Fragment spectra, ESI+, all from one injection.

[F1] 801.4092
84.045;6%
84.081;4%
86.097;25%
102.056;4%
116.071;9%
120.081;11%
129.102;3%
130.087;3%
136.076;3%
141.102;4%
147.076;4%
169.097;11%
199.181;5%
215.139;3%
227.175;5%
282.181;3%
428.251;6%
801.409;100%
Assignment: Fragments with one fitting formula: 169.097 C8H13N2O2+, 147.076 C5H11N2O3+, 141.102 C7H13N2O+, 136.076 C8H10NO+, 130.087 C6H12NO2+, 129.102 C6H13N2O+, 116.071 C5H10NO2+, 102.056 C4H8NO2+, 86.097 C5H12N+, 84.081 C5H10N+, 84.045 C4H6NO+. Commonly read as 84.081 (lysine or pipecolate immonium), 84.045 (glutamate or glutamine fragment), though other structures fit. Retention time: 6.3 min.

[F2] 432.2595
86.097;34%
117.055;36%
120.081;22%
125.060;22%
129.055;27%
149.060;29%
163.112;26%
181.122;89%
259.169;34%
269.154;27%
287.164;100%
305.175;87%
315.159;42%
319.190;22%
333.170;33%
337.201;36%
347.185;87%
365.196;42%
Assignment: Ranked ion formulas (unconfirmed): C21H38NO8+, score 0.76. If C21H38NO8+: assigned ions: 365.196 C20H29O6+, 347.185 C20H27O5+, 337.201 C19H29O5+, 333.170 C19H25O5+, 319.190 C19H27O4+, 315.159 C19H23O4+, 305.175 C18H25O4+, 287.164 C18H23O3+, 269.154 C18H21O2+, 181.122 C11H17O2+, 163.112 C11H15O+, 149.060 C9H9O2+, 129.055 C6H9O3+, 125.060 C7H9O2+, 117.055 C5H9O3+. Retention time: 6.3 min.

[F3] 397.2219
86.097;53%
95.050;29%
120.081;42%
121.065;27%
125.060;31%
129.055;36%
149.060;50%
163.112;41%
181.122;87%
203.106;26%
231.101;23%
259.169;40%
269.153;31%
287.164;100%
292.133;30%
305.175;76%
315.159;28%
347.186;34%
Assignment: Fragments with one fitting formula: 163.112 C11H15O+, 129.055 C6H9O3+, 125.060 C7H9O2+, 121.065 C8H9O+, 95.050 C6H7O+, 86.097 C5H12N+. Commonly read as 86.097 (leucine or isoleucine immonium), though other structures fit. Retention time: 6.3 min.

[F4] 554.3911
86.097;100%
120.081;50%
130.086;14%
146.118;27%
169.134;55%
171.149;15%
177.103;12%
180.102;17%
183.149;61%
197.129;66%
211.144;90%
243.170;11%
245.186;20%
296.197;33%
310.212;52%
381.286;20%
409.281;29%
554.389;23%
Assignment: Ion C28H52N5O6+, likely [M+H]+ of C28H51N5O6; structure open. Confidence 0.79. Retention time: 6.3 min.
Fragment ions: 86.097 C5H12N+; 130.086 C6H12NO2+; 146.118 C7H16NO2+; 169.134 C9H17N2O+; 171.149 C9H19N2O+; 177.103 C10H13N2O+; 180.102 C10H14NO2+; 183.149 C10H19N2O+; 197.129 C10H17N2O2+; 211.144 C11H19N2O2+; 243.170 C12H23N2O3+; 245.186 C12H25N2O3+; 296.197 C15H26N3O3+; 310.212 C16H28N3O3+; 381.286 C20H37N4O3+ (C8H15NO3 lost); 409.281 C21H37N4O4+ (C7H15NO2 lost); 554.389 C28H52N5O6+ (precursor)

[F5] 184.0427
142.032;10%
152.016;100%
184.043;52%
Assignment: [M+H]+ of C8H9NO2S, probably methyl (E)-3-(2-methyl-1,3-thiazol-4-yl)prop-2-enoate, COC(=O)C=Cc1csc(C)n1. Class: Azoles. Confidence 0.77. Retention time: 6.3 min.
Possible structures for C8H9NO2S [M+H]+ (probability): methyl (E)-3-(2-methyl-1,3-thiazol-4-yl)prop-2-enoate, COC(=O)C=Cc1csc(C)n1: 77%; other: 23%
Fragment ions: 142.032 C6H8NOS+ (C2H2O lost); 152.016 C7H6NOS+ (CH4O lost); 184.043 C8H10NO2S+ (precursor)

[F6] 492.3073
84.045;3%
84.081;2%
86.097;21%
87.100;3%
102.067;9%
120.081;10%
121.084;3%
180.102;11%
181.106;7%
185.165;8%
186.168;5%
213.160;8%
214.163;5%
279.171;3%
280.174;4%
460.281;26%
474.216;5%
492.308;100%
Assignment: Fragments with one fitting formula: 102.067 C3H8N3O+, 86.097 C5H12N+, 84.081 C5H10N+, 84.045 C4H6NO+. Retention time: 6.4 min.

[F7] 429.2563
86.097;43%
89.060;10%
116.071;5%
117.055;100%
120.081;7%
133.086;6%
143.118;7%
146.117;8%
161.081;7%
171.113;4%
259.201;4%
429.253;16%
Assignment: Fragments with one fitting formula: 161.081 C7H13O4+, 146.117 C7H16NO2+, 143.118 C7H15N2O+, 133.086 C6H13O3+, 117.055 C5H9O3+, 116.071 C5H10NO2+, 89.060 C4H9O2+, 86.097 C5H12N+. Commonly read as 86.097 (leucine or isoleucine immonium), though other structures fit. Retention time: 6.4 min.

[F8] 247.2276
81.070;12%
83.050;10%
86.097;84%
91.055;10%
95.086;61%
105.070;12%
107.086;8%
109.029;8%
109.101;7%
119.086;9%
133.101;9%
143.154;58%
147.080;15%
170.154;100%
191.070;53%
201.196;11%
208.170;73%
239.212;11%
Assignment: Unknown. Retention time: 6.4 min.

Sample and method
Source given for the study: Lingulodinium
Acquired on: Q Exactive
Setting: coastal pier, red tide bloom
Material: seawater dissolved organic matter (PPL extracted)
Method: positive mode
Title: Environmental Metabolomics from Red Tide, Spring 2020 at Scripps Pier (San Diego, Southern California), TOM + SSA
